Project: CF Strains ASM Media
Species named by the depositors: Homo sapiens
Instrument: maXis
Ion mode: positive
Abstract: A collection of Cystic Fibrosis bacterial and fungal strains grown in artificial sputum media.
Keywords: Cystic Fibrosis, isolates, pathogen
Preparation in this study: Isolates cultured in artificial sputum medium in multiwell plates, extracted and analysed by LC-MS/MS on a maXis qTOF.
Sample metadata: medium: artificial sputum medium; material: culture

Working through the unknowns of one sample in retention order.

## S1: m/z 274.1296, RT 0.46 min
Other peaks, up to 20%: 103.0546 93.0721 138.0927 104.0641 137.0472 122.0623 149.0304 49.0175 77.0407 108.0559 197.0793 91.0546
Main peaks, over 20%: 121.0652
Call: Fragments with one fitting formula: 138.0927 C8H12NO+, 103.0546 C8H7+. Ranked ion formulas (unconfirmed): C12H20NO6+, score 0.40; C13H24NOS2+, score 0.30. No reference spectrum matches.

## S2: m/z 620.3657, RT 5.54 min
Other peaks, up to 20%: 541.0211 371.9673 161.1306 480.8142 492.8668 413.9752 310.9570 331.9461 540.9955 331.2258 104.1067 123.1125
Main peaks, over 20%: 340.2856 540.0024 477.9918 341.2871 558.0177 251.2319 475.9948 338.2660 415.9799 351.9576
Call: Best ion formula, uncertain: C30H54NO12+. Some main peaks are unassigned, so the spectrum may be mixed.

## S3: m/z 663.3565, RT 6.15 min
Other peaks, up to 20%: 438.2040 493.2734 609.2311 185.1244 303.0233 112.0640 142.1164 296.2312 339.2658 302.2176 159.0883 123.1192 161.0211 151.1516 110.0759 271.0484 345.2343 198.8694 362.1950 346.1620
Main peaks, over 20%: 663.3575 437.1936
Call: Best ion formula, uncertain: C30H56NaO14+. Another ion of the same compound would help confirm this.

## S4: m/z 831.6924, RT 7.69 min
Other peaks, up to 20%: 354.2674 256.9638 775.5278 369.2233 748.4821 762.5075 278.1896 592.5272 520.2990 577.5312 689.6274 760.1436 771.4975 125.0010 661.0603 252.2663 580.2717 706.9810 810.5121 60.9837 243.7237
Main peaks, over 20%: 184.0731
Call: Tentatively the lipid SM 42:1;O3 (C47H95N2O7P, [M+H]+).

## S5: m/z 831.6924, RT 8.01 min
Other peaks, up to 20%: 278.9461 184.9133 253.8981 339.3167 813.3442 309.3465 99.0859 98.9875 166.0399 184.1006 254.8238 682.9289 185.0809 [C9H13O4+] 688.6270 [C44H82NO4+] 264.2675 [C18H34N+] 167.9820 530.4366 [C30H61NO4P+] 131.0327 [C5H7O4+] 173.1350 219.1525 689.6344
Main peaks, over 20%: 184.0725 [C5H15NO4P+]
Call: Best ion formula, uncertain: C47H96N2O7P+. A better scan would help confirm this.

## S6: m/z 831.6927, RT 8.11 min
Other peaks, up to 20%: 184.0441 95.0865 [C7H11+] 593.5103 186.0789 263.2314 [C13H31N2O3+] 465.3021 635.2621 552.3362 591.5215 690.6318 117.0895 242.2768 828.5574 514.3810 773.4958 578.5066 652.6140 87.0435 [C4H7O2+] 363.1299 621.0930 105.1110
Main peaks, over 20%: 184.0734 [C5H15NO4P+]
Call: Tentatively the lipid SM 42:1;O3 (C47H95N2O7P, [M+H]+).

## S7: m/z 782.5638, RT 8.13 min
Other peaks, up to 20%: 577.5159 146.9832 [C4H4O4P+] 662.6050 725.5543 [C42H78O7P+] 782.5726 [precursor] 521.5015 550.4969 723.4951 [C41H72O8P+] 91.0519 461.3356 311.2515 627.4501 780.5153 224.8868 724.5201 543.4908 [C33H68O3P+] 591.5407 642.6029 483.2888 [C26H44O6P+] 174.0072 195.0040 [C5H8O6P+]
Main peaks, over 20%: 184.0727 [C5H15NO4P+]
Call: Tentatively the lipid PC 36:4 (C44H80NO8P, [M+H]+). A better scan would help confirm this.

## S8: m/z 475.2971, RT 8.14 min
Other peaks, up to 20%: 308.1198 364.1678 307.1837 239.1037 363.2851 163.1175 201.0393 419.2421 178.1563 230.9940 107.0889 231.1209 351.2733 401.1292 473.3247 252.0423 265.0049 473.3596 359.2198
Main peaks, over 20%: 307.1092 [C16H20O4P+] 251.0468 [C12H12O4P+] 363.1726 [C20H28O4P+]
Call: Best ion formula, uncertain: C28H44O4P+.
Chance of each structure for C28H43O4P [M+H]+: CC(C)(C)CC(C)(C)c1ccc(OP(=O)(O)Oc2ccc(C(C)(C)CC(C)(C)C)cc2)cc1, p=19%; bis(2,4-ditert-butylphenyl) hydrogen phosphate, CC(C)(C)c1ccc(OP(=O)(O)Oc2ccc(C(C)(C)C)cc2C(C)(C)C)c(C(C)(C)C)c1, p=5%; something else, p=76%

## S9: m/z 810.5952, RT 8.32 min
Other peaks, up to 20%: 146.9771 519.2611 177.1256 86.0969 [C5H12N+] 147.9862 185.0836 124.9988 [C2H6O4P+] 97.1013 [C7H13+] 266.1807 646.4885 747.5006 475.1728 495.1153 751.4761 807.5662 125.0877 627.5364 [C41H71O4+] 429.2634 748.5064 551.3552
Main peaks, over 20%: 184.0739 [C5H15NO4P+] 577.5303
Call: Likely the lipid PC 38:4 (C46H84NO8P, [M+H]+).

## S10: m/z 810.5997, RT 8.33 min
Other peaks, up to 20%: 185.0740 146.9806 603.5276 808.5718 749.4992 753.5863 86.0965 [C5H12N+] 751.5056 378.9927 396.9872 754.5089 258.1090 [C8H21NO6P+] 499.2639 569.3247 [C30H50O8P+] 578.5156 [C36H68NO4+] 594.4398 605.5398 625.4932 [C37H70O5P+] 490.1781 603.5814 188.0131
Main peaks, over 20%: 184.0724 [C5H15NO4P+]
Call: Ion C46H85NO8P+, likely [M+H]+ of C46H84NO8P; structure open. Likely class: Glycerophospholipids.

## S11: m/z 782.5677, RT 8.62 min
Other peaks, up to 20%: 782.5692 [precursor] 597.4819 [C32H70O7P+] 599.4957 780.5450 724.4886 [C40H71NO8P+] 591.5444 [C35H76O4P+] 297.1346 427.2435 346.1947 146.9817 185.1241 185.0722 577.5172 [C37H69O4+] 204.0832 124.0604 [C3H10NO4+] 191.9998 601.5164 [C39H69O4+] 111.9039 124.9987 164.9913 197.0037
Main peaks, over 20%: 184.0741 [C5H15NO4P+]
Call: Best ion formula, uncertain: C44H81NO8P+. Likely class: Glycerophospholipids.

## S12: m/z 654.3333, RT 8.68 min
Other peaks, up to 20%: 147.1163 [C11H15+] 393.0833 [C15H23O8P2+] 526.1841 264.2673 [C18H34N+] 337.0768 295.1184 252.2733 337.0248 158.1573 637.3996 243.2871 581.3746 584.2835 282.2936 307.3821 640.8722 604.6190
Main peaks, over 20%: 581.2454 [C29H43O8P2+] 637.3030 [C33H51O8P2+] 582.2462 525.1839 [C25H35O8P2+] 638.3088
Call: Best ion formula, uncertain: C33H54NO8P2+. The call may need more than this one scan.
Chance of each structure for C33H50O8P2 [M+NH4]+: CC(C)(C)c1ccc(OP2(=O)OCC3(CO2)COP(=O)(Oc2ccc(C(C)(C)C)cc2C(C)(C)C)OC3)c(C(C)(C)C)c1, p=30%; something else, p=70%

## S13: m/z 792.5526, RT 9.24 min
Other peaks, up to 20%: 605.5477 [C39H73O4+] 651.5294 186.0789 185.0766 652.5431 [C39H75NO4P+] 352.2798 654.5534 183.2224 97.1072 650.5255 [C39H73NO4P+] 653.5342 267.2684 [C18H35O+] 146.9772 244.2455 147.1165 [C11H15+] 341.3154 609.5005 788.6063 88.0479 602.2784 161.0902
Main peaks, over 20%: 184.0736 [C5H15NO4P+]
Call: Best ion formula, uncertain: C45H79NO8P+. Likely class: Glycerophospholipids.

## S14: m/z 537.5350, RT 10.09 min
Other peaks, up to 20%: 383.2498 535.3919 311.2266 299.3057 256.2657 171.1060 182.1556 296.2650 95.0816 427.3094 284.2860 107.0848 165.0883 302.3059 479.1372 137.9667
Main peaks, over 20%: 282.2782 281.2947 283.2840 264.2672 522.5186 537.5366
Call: Best ion formula, uncertain: C34H69N2O2+. A better scan would help confirm this.

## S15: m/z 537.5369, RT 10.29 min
Other peaks, up to 20%: 282.3241 281.2971 [C18H37N2+] 284.2896 236.8835 95.0867 [C7H11+] 229.1792 136.1100 416.2268 200.0993 267.1227 311.2836 258.7743 343.8178 285.2097 337.8032 310.1063 426.8060 283.1656
Main peaks, over 20%: 282.2808 [C18H36NO+] 283.2843 299.3060 [C18H39N2O+] 264.2697 [C18H34N+]
Call: Best ion formula, uncertain: C34H69N2O2+.
Chance of each structure for C34H68N2O2 [M+H]+: N-[2-(hexadecanoylamino)ethyl]hexadecanamide, CCCCCCCCCCCCCCCC(=O)NCCNC(=O)CCCCCCCCCCCCCCC, p=29%; 2-hexyl-N-[2-(2-hexyldecanoylamino)ethyl]decanamide, CCCCCCCCC(CCCCCC)C(=O)NCCNC(=O)C(CCCCCC)CCCCCCCC, p=4%; something else, p=67%

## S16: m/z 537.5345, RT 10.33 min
Other peaks, up to 20%: 283.2825 363.1725 264.2697 [C18H34N+] 365.1678 281.2957 [C18H37N2+] 309.1048 284.2849 442.2159 499.2747 441.2204 537.5325 [precursor] 371.1674 217.9478 489.7883 282.3385 103.0405 136.1121 [C9H14N+] 265.2962
Main peaks, over 20%: 282.2809 [C18H36NO+] 497.2812 299.3060 [C18H39N2O+] 498.2842
Call: Best ion formula, uncertain: C34H69N2O2+. Likely class: Fatty Acyls.
Chance of each structure for C34H68N2O2 [M+H]+: N-[2-(hexadecanoylamino)ethyl]hexadecanamide, CCCCCCCCCCCCCCCC(=O)NCCNC(=O)CCCCCCCCCCCCCCC, p=38%; 2-hexyl-N-[2-(2-hexyldecanoylamino)ethyl]decanamide, CCCCCCCCC(CCCCCC)C(=O)NCCNC(=O)C(CCCCCC)CCCCCCCC, p=3%; something else, p=59%

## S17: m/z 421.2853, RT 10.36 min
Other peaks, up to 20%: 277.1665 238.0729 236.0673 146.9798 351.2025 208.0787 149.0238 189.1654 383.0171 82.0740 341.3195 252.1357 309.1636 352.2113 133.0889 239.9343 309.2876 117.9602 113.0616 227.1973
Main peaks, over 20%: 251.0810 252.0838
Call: Ion C27H37N2O2+, likely [M+H]+ of C27H36N2O2; structure open. Some main peaks are unassigned, so the spectrum may be mixed.

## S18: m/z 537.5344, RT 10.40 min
Other peaks, up to 20%: 284.2791 300.3102 497.2795 371.1695 498.2855 254.2487 499.2823 264.2707 246.3095 253.2739 259.3241 264.8819 260.1667 281.0350 537.5321 [precursor] 381.8002 520.5440 307.1200
Main peaks, over 20%: 282.2792 [C18H36NO+] 281.2956 [C18H37N2+] 299.3034 [C18H39N2O+] 283.2831
Call: [M+H]+ of C34H68N2O2; a weak lead is N-[2-(hexadecanoylamino)ethyl]hexadecanamide, CCCCCCCCCCCCCCCC(=O)NCCNC(=O)CCCCCCCCCCCCCCC or something close to it. Likely class: Fatty Acyls.
Chance of each structure for C34H68N2O2 [M+H]+: N-[2-(hexadecanoylamino)ethyl]hexadecanamide, CCCCCCCCCCCCCCCC(=O)NCCNC(=O)CCCCCCCCCCCCCCC, p=65%; something else, p=35%

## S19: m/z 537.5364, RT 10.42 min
Other peaks, up to 20%: 281.2956 [C18H37N2+] 300.3102 264.2677 [C18H34N+] 537.5383 [precursor] 497.2821 310.3147 284.2856 256.2637 365.1645 301.3027 265.2706 254.2945 216.0330 155.9573 282.1695 498.4435 267.1647 118.0811 177.0095
Main peaks, over 20%: 282.2796 [C18H36NO+] 299.3058 [C18H39N2O+] 283.2847
Call: [M+H]+ of C34H68N2O2; a weak lead is N-[2-(hexadecanoylamino)ethyl]hexadecanamide, CCCCCCCCCCCCCCCC(=O)NCCNC(=O)CCCCCCCCCCCCCCC or something close to it. Likely class: Fatty Acyls.
Chance of each structure for C34H68N2O2 [M+H]+: N-[2-(hexadecanoylamino)ethyl]hexadecanamide, CCCCCCCCCCCCCCCC(=O)NCCNC(=O)CCCCCCCCCCCCCCC, p=65%; something else, p=35%

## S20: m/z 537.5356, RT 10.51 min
Other peaks, up to 20%: 281.2947 [C18H37N2+] 299.3052 [C18H39N2O+] 300.3085 284.2870 310.3064 254.2499 537.5328 [precursor] 264.2686
Main peaks, over 20%: 282.2794 [C18H36NO+] 283.2812
Call: [M+H]+ of C34H68N2O2; a weak lead is N-[2-(hexadecanoylamino)ethyl]hexadecanamide, CCCCCCCCCCCCCCCC(=O)NCCNC(=O)CCCCCCCCCCCCCCC or something close to it. Likely class: Fatty Acyls.
Chance of each structure for C34H68N2O2 [M+H]+: N-[2-(hexadecanoylamino)ethyl]hexadecanamide, CCCCCCCCCCCCCCCC(=O)NCCNC(=O)CCCCCCCCCCCCCCC, p=68%; something else, p=32%

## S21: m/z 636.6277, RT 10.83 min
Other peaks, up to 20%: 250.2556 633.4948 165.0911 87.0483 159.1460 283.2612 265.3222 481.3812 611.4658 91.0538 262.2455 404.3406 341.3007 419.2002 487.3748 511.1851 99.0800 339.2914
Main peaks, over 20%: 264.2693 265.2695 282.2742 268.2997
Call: Tentatively the lipid Cer 41:1;O2 (C41H81NO3, [M+H]+). Some main peaks are unassigned, so the spectrum may be mixed.

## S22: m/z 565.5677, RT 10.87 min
Other peaks, up to 20%: 311.3147 327.3372 [C20H43N2O+] 309.3290 [C20H41N2+] 299.3097 561.7860 281.2984 264.2705 [C18H34N+] 312.3239 [C20H42NO+] 300.3040 195.1032 328.2402 236.2424 562.6212 425.4140 284.9110 301.3097 [C19H41O2+] 356.9709 563.5070 449.3704
Main peaks, over 20%: 310.3107 [C20H40NO+] 282.2804 [C18H36NO+] 283.2835
Call: Best ion formula, uncertain: C36H73N2O2+.
Chance of each structure for C36H72N2O2 [M+H]+: N-[2-(hexadecanoylamino)ethyl]octadecanamide, CCCCCCCCCCCCCCCCCC(=O)NCCNC(=O)CCCCCCCCCCCCCCC, p=18%; N-[4-(hexadecanoylamino)butyl]hexadecanamide, CCCCCCCCCCCCCCCC(=O)NCCCCNC(=O)CCCCCCCCCCCCCCC, p=10%; something else, p=72%
